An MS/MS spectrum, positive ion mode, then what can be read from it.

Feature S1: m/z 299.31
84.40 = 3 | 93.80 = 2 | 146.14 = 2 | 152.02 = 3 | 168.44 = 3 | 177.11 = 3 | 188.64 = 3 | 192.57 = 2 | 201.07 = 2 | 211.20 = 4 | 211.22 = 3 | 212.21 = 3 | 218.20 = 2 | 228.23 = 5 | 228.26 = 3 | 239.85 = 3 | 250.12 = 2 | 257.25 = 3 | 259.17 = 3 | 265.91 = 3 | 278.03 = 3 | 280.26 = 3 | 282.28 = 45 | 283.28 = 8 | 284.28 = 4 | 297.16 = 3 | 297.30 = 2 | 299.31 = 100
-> Ion C18H39N2O+, likely [M+H]+ of C18H38N2O; structure open. This scan alone may not settle the call. (p = 0.77). tR 3.5 min.

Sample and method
Species: Pseudomonas
Mass spectrometer: maXis
Study design: Pseudomonas isolates from human cystic fibrosis lungs were cultured and extracted with ethyl acetate or methanol for metabolomics. Controls are solvent or medium blanks. The design compares extraction solvents across isolates.
Preparation in this study: Bacterial cultures extracted with ethyl acetate or methanol; LC-MS on a maXis qTOF.
This injection: extract: methanol
Dataset: Pseudomonas Isolates HumanLung CF
